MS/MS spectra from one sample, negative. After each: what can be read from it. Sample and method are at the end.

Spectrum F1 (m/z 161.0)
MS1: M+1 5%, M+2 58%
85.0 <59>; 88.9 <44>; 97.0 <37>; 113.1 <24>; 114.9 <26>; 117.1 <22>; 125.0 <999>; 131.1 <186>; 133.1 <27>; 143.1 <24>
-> Ion formula probably C6H3Cl2O-. A better scan would help confirm this. tR 39.7 min. Collision energy 35.

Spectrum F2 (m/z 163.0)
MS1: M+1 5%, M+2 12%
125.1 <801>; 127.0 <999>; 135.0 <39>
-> Ion formula probably C6H3Cl2O-. What was isolated is the M+2 isotope of that ion. tR 39.7 min. Collision energy 35.

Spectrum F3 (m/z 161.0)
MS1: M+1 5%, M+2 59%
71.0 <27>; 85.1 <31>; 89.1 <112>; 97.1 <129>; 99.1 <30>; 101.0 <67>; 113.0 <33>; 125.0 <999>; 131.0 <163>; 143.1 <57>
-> Ion formula probably C6H3Cl2O-. A better scan would help confirm this. tR 39.8 min. Collision energy 35.

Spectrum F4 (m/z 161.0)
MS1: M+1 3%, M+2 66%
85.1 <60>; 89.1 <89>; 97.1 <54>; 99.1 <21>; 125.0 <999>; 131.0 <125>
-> Ion formula probably C6H3Cl2O-. A better scan would help confirm this. tR 39.8 min. Collision energy 35.

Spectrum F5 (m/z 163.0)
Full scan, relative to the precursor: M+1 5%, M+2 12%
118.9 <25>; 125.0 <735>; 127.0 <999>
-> Ion formula probably C6H3Cl2O-. What was isolated is the M+2 isotope of that ion. tR 39.8 min. Collision energy 35.

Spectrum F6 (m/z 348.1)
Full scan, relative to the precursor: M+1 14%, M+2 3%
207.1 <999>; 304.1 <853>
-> Ion formula probably C16H18N3O4S-. A better scan would help confirm this. tR 39.8 min. Collision energy 35.

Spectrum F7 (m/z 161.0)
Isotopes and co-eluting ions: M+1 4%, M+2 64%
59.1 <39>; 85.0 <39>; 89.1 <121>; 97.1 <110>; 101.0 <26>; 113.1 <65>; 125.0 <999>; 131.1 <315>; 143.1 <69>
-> Ion formula probably C6H3Cl2O-. A better scan would help confirm this. tR 39.8 min. Collision energy 35.

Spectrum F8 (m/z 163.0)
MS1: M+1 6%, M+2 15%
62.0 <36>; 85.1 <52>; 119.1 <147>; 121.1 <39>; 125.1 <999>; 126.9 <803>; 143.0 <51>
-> Ion formula probably C6H3Cl2O-. What was isolated is the M+2 isotope of that ion. tR 39.8 min. Collision energy 35.

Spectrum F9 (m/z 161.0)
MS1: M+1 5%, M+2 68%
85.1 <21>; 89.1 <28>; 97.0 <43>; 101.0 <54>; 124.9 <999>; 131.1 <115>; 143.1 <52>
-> Ion formula probably C6H3Cl2O-. A better scan would help confirm this. tR 39.9 min. Collision energy 35.

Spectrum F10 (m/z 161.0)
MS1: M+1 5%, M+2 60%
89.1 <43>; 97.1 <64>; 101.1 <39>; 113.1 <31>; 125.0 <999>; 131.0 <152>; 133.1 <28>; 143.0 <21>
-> Ion formula probably C6H3Cl2O-. A better scan would help confirm this. tR 39.9 min. Collision energy 35.

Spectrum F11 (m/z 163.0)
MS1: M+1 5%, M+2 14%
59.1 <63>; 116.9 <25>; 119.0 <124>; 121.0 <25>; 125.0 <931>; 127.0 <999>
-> Ion formula probably C6H3Cl2O-. What was isolated is the M+2 isotope of that ion. tR 39.9 min. Collision energy 35.

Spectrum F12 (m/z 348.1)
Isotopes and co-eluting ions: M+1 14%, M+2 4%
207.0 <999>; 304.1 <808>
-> [M-H]- of C16H19N3O4S; a weak lead is Ampicillin, CC1(C)SC2C(NC(=O)C(N)c3ccccc3)C(=O)N2C1C(=O)O or something close to it. A better scan would help confirm this. (p = 0.56). tR 39.9 min. Collision energy 35.
Possible structures for C16H19N3O4S [M-H]- (probability): 0.56 Ampicillin, CC1(C)SC2C(NC(=O)C(N)c3ccccc3)C(=O)N2C1C(=O)O; 0.06 CC1(C)SC2CN(NC(=O)Cc3ccccc3)C(=O)N2C1C(=O)O; 0.06 Penicillin T, CC1(C)SC2C(NC(=O)Cc3ccc(N)cc3)C(=O)N2C1C(=O)O; 0.04 cephradine, CC1=C(C(=O)O)N2C(=O)C(NC(=O)C(N)C3=CCC=CC3)C2SC1; 0.28 something else

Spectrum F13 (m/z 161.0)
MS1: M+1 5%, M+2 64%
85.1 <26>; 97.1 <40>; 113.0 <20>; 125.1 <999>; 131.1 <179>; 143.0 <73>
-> Ion formula probably C6H3Cl2O-. A better scan would help confirm this. tR 39.9 min. Collision energy 35.

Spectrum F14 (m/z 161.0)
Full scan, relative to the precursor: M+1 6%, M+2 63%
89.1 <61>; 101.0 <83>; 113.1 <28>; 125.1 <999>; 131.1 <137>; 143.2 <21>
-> Ion formula probably C6H3Cl2O-. A better scan would help confirm this. tR 39.9 min. Collision energy 35.

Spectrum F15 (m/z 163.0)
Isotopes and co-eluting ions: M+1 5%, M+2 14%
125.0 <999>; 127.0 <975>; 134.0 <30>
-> Ion formula probably C6H3Cl2O-. What was isolated is the M+2 isotope of that ion. tR 39.9 min. Collision energy 35.

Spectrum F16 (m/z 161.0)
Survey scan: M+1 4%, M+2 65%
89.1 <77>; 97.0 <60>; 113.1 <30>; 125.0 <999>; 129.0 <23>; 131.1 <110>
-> Ion formula probably C6H3Cl2O-. A better scan would help confirm this. tR 40.0 min. Collision energy 35.

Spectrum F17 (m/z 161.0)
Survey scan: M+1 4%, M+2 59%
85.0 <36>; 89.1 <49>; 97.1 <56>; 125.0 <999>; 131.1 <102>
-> Ion formula probably C6H3Cl2O-. A better scan would help confirm this. tR 40.0 min. Collision energy 35.

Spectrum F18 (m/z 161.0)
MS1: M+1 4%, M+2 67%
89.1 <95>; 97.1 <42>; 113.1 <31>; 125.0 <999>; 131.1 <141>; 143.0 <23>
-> Ion formula probably C6H3Cl2O-. A better scan would help confirm this. tR 40.0 min. Collision energy 35.

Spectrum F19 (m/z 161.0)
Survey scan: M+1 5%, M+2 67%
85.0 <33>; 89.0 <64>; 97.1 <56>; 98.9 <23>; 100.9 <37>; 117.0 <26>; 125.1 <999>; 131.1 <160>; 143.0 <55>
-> Ion formula probably C6H3Cl2O-. A better scan would help confirm this. tR 40.1 min. Collision energy 35.

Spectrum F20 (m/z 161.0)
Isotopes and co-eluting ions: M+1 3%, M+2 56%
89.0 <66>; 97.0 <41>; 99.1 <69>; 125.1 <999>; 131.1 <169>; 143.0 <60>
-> Ion formula probably C6H3Cl2O-. A better scan would help confirm this. tR 40.1 min. Collision energy 35.

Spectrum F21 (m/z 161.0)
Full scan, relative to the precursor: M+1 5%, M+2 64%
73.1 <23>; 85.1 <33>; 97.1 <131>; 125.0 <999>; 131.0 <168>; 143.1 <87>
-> Ion formula probably C6H3Cl2O-. A better scan would help confirm this. tR 40.1 min. Collision energy 35.

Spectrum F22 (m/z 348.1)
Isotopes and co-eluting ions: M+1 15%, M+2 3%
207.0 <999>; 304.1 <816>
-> [M-H]- of C16H19N3O4S; a weak lead is Ampicillin, CC1(C)SC2C(NC(=O)C(N)c3ccccc3)C(=O)N2C1C(=O)O or something close to it. A better scan would help confirm this. (p = 0.56). tR 40.1 min. Collision energy 35.
Possible structures for C16H19N3O4S [M-H]- (probability): 0.56 Ampicillin, CC1(C)SC2C(NC(=O)C(N)c3ccccc3)C(=O)N2C1C(=O)O; 0.06 CC1(C)SC2CN(NC(=O)Cc3ccccc3)C(=O)N2C1C(=O)O; 0.06 Penicillin T, CC1(C)SC2C(NC(=O)Cc3ccc(N)cc3)C(=O)N2C1C(=O)O; 0.04 cephradine, CC1=C(C(=O)O)N2C(=O)C(NC(=O)C(N)C3=CCC=CC3)C2SC1; 0.28 something else

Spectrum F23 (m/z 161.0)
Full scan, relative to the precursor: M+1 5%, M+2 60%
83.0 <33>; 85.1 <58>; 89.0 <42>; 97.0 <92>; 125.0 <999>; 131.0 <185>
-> Ion formula probably C6H3Cl2O-. A better scan would help confirm this. tR 40.1 min. Collision energy 35.

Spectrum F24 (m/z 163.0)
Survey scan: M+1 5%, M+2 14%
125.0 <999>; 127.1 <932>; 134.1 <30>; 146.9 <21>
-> Ion formula probably C6H3Cl2O-. What was isolated is the M+2 isotope of that ion. tR 40.2 min. Collision energy 35.

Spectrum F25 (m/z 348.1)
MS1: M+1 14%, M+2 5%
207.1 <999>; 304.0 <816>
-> [M-H]- of C16H19N3O4S; a weak lead is Ampicillin, CC1(C)SC2C(NC(=O)C(N)c3ccccc3)C(=O)N2C1C(=O)O or something close to it. A better scan would help confirm this. (p = 0.56). tR 40.2 min. Collision energy 35.
Possible structures for C16H19N3O4S [M-H]- (probability): 0.56 Ampicillin, CC1(C)SC2C(NC(=O)C(N)c3ccccc3)C(=O)N2C1C(=O)O; 0.06 CC1(C)SC2CN(NC(=O)Cc3ccccc3)C(=O)N2C1C(=O)O; 0.06 Penicillin T, CC1(C)SC2C(NC(=O)Cc3ccc(N)cc3)C(=O)N2C1C(=O)O; 0.04 cephradine, CC1=C(C(=O)O)N2C(=O)C(NC(=O)C(N)C3=CCC=CC3)C2SC1; 0.28 something else

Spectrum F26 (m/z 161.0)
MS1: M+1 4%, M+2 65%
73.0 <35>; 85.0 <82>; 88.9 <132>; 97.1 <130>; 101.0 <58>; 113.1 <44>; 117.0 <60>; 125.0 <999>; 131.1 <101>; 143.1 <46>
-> Ion formula probably C6H3Cl2O-. Possibly formed in the source. tR 40.2 min. Collision energy 35.

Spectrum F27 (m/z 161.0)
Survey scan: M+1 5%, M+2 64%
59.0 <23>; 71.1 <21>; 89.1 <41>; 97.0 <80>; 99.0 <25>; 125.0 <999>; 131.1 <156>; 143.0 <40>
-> Ion formula probably C6H3Cl2O-. Possibly formed in the source. tR 40.2 min. Collision energy 35.

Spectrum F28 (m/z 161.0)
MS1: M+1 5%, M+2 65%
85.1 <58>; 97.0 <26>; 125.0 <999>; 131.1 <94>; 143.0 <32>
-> Likely inorganic or metal-containing ion. A better scan would help confirm this. (p = 0.78). tR 40.2 min. Collision energy 35.

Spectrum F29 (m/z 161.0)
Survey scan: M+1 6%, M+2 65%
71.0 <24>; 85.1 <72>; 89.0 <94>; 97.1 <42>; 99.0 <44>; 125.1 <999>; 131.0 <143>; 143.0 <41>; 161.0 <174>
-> Ion formula probably C6H3Cl2O-. Possibly formed in the source. tR 40.3 min. Collision energy 35.

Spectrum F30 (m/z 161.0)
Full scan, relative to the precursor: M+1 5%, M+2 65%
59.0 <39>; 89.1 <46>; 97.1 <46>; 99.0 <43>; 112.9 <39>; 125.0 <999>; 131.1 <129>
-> Ion formula C6H3Cl2O-; adduct and structure open. Possibly formed in the source. tR 40.3 min. Collision energy 35.

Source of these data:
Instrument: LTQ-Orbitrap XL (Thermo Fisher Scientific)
Sample: a blank or control run
Title: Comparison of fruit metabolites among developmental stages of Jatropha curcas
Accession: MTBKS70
